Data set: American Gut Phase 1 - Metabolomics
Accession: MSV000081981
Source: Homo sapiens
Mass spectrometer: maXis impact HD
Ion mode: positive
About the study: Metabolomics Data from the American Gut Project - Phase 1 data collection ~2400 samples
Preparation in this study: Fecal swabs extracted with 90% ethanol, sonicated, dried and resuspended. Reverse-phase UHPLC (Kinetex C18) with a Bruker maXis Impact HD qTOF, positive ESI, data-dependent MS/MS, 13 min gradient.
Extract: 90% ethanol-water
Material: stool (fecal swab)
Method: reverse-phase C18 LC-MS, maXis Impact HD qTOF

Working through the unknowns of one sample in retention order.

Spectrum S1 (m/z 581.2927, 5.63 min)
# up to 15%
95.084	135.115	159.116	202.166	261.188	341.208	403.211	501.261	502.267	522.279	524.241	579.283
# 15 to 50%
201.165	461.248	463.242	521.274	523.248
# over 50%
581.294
Ion formula probably C28H46NaO11+. A better scan would help confirm this.

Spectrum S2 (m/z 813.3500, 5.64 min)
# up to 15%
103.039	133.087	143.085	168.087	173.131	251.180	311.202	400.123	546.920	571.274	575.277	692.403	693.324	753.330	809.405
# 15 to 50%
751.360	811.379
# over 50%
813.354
Losses from the precursor: C2H4O2 to 753.330. Small ions: 143.085 C11H11+, 103.039 C4H7O3+.

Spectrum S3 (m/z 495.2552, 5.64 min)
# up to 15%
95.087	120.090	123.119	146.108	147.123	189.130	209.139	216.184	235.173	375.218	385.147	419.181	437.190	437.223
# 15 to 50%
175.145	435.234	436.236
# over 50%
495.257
Ion formula probably C24H40NaO9+. A better scan would help confirm this.

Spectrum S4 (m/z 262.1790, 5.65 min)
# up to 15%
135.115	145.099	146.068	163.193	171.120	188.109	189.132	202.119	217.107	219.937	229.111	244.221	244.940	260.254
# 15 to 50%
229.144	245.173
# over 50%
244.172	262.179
Ion formula C16H24NO2+; adduct and structure open. A better scan would help confirm this.

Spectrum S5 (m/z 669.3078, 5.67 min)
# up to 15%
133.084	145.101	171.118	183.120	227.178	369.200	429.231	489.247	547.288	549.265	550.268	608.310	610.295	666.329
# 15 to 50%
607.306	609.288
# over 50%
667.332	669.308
Ion formula probably C31H50NaO14+. A better scan would help confirm this.

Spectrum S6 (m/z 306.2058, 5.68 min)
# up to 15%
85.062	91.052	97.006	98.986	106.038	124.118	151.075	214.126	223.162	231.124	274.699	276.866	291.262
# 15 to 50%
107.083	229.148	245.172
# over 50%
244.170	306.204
C18H28NO3+; most likely C18H27NO3 as [M+H]+. No structure assigned. A better scan would help confirm this.
Chance of each structure for C18H27NO3 [M+H]+: Droxypropine, CCC(=O)C1(c2ccccc2)CCN(CCOCCO)CC1 (0.38); none of these (0.62)
Annotated peaks: m/z 306.204 precursor; m/z 244.170 C16H22NO+ loss of C2H6O2; m/z 151.075 C9H11O2+

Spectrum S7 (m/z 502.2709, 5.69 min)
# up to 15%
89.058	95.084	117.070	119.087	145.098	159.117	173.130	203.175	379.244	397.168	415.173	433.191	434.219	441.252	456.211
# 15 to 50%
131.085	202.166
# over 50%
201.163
Ion formula probably C30H36N3O4+.
Annotated peaks: m/z 441.252 C29H33N2O2+ loss of CH3NO2; m/z 397.168 C26H23NO3+•; m/z 203.175 C10H23N2O2+; m/z 201.163 C15H21+; m/z 159.117 C12H15+; m/z 131.085 C10H11+; m/z 117.070 C9H9+

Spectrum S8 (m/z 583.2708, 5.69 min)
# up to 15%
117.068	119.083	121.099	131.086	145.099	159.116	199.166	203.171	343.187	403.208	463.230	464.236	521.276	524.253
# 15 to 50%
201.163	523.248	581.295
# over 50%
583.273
C27H44NaO12+; most likely C27H44O12 as [M+Na]+. No structure assigned.
Annotated peaks: m/z 583.273 precursor; m/z 523.248 C25H40NaO10+ loss of C2H4O2; m/z 403.208 C21H32NaO6+; m/z 343.187 C19H28NaO4+; m/z 201.163 C15H21+; m/z 159.116 C12H15+; m/z 131.086 C10H11+

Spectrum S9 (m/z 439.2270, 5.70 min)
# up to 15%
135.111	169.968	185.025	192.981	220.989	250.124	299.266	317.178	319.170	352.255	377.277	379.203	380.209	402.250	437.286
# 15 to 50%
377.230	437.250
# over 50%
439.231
Ion formula probably C21H36NaO8+. A better scan would help confirm this.

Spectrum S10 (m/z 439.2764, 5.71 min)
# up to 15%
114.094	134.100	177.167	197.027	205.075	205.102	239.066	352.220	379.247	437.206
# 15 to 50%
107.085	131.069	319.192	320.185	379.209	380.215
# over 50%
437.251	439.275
Ion formula probably C21H40N2NaO6+. Another ion of the same compound would help confirm this.

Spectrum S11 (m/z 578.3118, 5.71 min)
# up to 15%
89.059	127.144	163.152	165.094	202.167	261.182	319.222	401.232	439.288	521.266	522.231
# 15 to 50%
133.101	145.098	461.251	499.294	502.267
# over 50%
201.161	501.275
Small ions: 133.101 C10H13+, 89.059 C4H9O2+.

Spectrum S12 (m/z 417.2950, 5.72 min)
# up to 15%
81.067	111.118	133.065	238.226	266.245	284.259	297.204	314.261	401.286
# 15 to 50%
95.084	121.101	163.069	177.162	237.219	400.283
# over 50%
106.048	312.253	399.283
Ion formula probably C21H41N2O6+.
Annotated peaks: m/z 399.283 C21H39N2O5+ loss of H2O; m/z 312.253 C18H34NO3+; m/z 297.204 C17H29O4+; m/z 284.259 C17H34NO2+; m/z 133.065 C9H9O+; m/z 121.101 C9H13+

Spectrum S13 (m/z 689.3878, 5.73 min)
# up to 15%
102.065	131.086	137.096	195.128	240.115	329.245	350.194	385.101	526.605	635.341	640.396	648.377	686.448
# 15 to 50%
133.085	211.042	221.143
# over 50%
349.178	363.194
Small ions: 131.086 C10H11+, 102.065 C3H8N3O+.

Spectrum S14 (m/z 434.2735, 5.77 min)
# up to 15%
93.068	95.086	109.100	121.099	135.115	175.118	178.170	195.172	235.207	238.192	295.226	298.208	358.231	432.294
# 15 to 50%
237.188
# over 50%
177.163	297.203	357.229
Ion formula C21H40NO8+; adduct and structure open. A better scan would help confirm this.

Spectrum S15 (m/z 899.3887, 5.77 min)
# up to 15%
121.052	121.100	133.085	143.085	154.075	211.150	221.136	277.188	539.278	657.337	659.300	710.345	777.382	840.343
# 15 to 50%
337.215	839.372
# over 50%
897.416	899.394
Small ions: 143.085 C11H11+.
